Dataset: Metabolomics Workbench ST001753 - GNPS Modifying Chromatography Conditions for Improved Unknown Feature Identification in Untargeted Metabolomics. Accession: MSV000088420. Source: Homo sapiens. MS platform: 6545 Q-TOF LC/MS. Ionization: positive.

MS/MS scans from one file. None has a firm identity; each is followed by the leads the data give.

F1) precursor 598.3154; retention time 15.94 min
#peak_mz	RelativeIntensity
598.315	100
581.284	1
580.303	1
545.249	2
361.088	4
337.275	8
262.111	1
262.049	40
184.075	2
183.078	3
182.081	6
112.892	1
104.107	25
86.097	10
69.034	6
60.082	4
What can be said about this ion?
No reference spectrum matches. Formula candidates: C30H49NO9P+ (91% of fragment height). Low-mass fragments fit 104.107 C5H14NO+, 86.097 C5H12N+, 60.082 C3H10N+. Commonly read as 104.107 (choline), though other structures fit.

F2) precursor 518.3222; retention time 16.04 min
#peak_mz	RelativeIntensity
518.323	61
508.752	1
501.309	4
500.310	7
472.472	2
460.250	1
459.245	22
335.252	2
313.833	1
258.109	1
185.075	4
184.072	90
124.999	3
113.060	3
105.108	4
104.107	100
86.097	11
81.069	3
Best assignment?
Ion C26H49NO7P+, likely [M+H]+ of C26H48NO7P; structure open. Confidence 0.89.
Annotated peaks: 86.097 = C5H12N+; 104.107 = C5H14NO+; 184.072 = C5H15NO4P+; 459.245 = C23H40O7P+ (C3H9N lost); 500.310 = C26H47NO6P+ (H2O lost); 518.323 = precursor

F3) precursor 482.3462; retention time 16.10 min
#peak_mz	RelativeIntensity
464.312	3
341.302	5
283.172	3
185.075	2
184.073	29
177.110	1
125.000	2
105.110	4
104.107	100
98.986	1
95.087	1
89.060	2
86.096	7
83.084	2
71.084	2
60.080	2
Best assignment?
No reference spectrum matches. No formula scored well. Low-mass fragments fit 104.107 C5H14NO+, 86.096 C5H12N+. Commonly read as 104.107 (choline), though other structures fit.

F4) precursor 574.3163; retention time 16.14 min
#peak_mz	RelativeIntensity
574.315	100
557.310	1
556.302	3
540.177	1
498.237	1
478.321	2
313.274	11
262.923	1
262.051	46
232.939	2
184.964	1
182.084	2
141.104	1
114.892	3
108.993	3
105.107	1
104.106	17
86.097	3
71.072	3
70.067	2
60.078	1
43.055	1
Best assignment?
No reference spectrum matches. No formula scored well. Low-mass fragments fit 104.106 C5H14NO+, 86.097 C5H12N+. Commonly read as 104.106 (choline), though other structures fit.

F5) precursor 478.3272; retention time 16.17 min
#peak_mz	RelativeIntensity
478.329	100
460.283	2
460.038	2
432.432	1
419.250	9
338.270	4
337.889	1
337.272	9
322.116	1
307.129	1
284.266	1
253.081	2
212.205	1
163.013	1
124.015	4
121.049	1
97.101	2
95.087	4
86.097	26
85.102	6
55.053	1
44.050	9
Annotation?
Ion formula probably C24H49NO6P+. Likely class: Glycerophospholipids. A better scan would help confirm this. Confidence 0.74.
Annotated peaks: 44.050 = C2H6N+; 55.053 = C4H7+; 85.102 = C6H13+; 86.097 = C5H12N+; 95.087 = C7H11+; 97.101 = C7H13+; 124.015 = C2H7NO3P+; 253.081 = C9H18O6P+; 307.129 = C13H24O6P+ (C11H25N lost); 337.272 = C21H37O3+ (C3H12NO3P lost); 338.270 = C20H36NO3+ (C4H13O3P lost); 478.329 = precursor

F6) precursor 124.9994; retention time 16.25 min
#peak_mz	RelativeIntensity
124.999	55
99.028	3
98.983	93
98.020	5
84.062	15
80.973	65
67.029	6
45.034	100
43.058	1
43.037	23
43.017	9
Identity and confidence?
Ion C2H6O4P+, likely [M+H]+ of C2H5O4P; structure open. Confidence 0.73.
Possible structures (probability): O=P1(O)OCCO1 as [M+H]+ 0.39; 2-Hydroxyethyl phosphate, O=P(O)(O)OCCO as [M+H-H2O]+ 0.08; other 0.53
Annotated peaks: 43.017 = C2H3O+ (H3O3P lost); 45.034 = C2H5O+ (HPO3 lost); 80.973 = H2O3P+ (C2H4O lost); 98.983 = H4O4P+ (C2H2 lost); 124.999 = precursor

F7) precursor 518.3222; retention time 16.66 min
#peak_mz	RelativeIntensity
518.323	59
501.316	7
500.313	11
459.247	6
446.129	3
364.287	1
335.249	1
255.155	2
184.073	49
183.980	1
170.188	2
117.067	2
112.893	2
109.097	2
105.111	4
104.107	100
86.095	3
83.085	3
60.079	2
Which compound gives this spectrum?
Ion C26H49NO7P+, likely [M+H]+ of C26H48NO7P; structure open. Likely class: Glycerophospholipids. Confidence 0.87.
Annotated peaks: 104.107 = C5H14NO+; 184.073 = C5H15NO4P+; 459.247 = C23H40O7P+ (C3H9N lost); 500.313 = C26H47NO6P+ (H2O lost); 518.323 = precursor

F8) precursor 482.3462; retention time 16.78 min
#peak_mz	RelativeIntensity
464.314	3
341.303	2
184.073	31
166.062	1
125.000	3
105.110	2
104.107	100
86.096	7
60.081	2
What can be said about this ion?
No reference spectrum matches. No formula scored well. Low-mass fragments fit 104.107 C5H14NO+, 86.096 C5H12N+. Commonly read as 104.107 (choline), though other structures fit.

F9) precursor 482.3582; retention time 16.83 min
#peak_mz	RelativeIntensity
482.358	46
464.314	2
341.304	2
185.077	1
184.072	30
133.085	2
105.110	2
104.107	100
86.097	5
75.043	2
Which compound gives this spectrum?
Probably LPC O-16:0, C24H52NO6P, as [M+H]+. Confidence 0.83.
Annotated peaks: 86.097 = C5H12N+; 104.107 = C5H14NO+; 184.072 = C5H15NO4P+; 482.358 = precursor

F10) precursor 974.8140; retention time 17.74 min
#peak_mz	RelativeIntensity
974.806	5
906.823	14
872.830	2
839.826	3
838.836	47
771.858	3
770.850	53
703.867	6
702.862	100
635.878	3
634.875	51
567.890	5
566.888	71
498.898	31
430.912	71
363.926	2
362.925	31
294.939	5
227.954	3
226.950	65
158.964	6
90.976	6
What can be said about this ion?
Reads as salt cluster ion (C14H14O28Na15+). Confidence 0.73.

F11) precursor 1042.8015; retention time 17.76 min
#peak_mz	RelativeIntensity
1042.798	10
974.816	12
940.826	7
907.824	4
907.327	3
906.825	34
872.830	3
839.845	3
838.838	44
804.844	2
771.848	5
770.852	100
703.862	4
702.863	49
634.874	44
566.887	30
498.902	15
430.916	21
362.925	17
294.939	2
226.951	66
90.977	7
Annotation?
Reads as salt cluster ion (C15H13O28F3Na15+). Confidence 0.73.

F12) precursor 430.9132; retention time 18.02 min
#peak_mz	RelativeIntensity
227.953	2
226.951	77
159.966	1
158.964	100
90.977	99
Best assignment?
Reads as inorganic or metal-containing ion. Confidence 0.80.

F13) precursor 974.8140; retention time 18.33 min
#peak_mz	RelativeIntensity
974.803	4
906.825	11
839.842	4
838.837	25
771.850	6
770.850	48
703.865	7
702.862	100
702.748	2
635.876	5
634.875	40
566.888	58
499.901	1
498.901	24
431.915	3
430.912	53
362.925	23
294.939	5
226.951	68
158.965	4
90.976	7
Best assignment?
Reads as salt cluster ion (C14H14O28Na15+). Confidence 0.73.

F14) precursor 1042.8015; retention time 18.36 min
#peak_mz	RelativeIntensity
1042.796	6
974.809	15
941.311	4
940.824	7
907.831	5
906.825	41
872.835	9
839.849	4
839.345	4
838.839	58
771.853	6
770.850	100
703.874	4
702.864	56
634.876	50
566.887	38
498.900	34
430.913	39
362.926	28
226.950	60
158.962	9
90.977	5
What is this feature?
Reads as salt cluster ion (C15H13O28F3Na15+). Confidence 0.73.

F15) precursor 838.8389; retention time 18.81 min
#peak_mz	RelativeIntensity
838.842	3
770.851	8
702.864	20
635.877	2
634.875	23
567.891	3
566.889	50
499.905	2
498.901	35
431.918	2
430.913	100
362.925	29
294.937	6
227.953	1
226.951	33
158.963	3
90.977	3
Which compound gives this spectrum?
Reads as salt cluster ion (C12H8O20F6Na11+). Confidence 0.92.

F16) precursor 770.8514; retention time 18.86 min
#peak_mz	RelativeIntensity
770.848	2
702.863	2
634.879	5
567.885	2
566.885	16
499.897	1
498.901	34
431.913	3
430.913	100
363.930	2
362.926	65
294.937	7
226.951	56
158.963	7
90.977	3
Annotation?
Reads as salt cluster ion (C11H7O18F6Na10+). Confidence 0.90.

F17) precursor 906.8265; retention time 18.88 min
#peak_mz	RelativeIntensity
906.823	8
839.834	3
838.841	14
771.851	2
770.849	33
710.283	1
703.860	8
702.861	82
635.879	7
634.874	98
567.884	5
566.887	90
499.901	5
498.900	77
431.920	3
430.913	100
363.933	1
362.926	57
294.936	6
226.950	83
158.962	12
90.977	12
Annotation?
Reads as salt cluster ion (C13H13O26Na14+). Confidence 0.70.

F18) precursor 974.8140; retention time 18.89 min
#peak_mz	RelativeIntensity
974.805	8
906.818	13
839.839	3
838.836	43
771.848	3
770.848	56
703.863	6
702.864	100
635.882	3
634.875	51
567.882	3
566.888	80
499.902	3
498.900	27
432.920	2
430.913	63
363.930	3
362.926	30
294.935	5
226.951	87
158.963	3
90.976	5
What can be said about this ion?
Reads as salt cluster ion (C14H14O28Na15+). Confidence 0.73.

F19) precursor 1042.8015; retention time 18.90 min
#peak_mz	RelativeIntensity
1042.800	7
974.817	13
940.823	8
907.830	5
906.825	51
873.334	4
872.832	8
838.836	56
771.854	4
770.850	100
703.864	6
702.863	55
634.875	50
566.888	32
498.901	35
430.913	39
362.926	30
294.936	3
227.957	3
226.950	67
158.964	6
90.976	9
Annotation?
Reads as salt cluster ion (C15H13O28F3Na15+). Confidence 0.73.

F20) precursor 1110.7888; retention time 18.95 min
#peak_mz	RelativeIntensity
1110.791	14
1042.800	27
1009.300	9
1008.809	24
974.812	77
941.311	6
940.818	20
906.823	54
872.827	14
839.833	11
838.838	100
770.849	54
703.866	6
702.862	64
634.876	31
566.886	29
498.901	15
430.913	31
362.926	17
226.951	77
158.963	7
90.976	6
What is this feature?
Reads as salt cluster ion (C16H12O28F6Na15+). Confidence 0.61.

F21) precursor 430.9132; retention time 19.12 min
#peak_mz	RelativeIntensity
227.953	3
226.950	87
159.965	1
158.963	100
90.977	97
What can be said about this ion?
Reads as inorganic or metal-containing ion. Confidence 0.80.

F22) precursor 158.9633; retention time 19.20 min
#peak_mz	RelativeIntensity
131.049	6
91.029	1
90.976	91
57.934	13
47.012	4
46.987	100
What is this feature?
Reads as inorganic or metal-containing ion. Confidence 0.80.
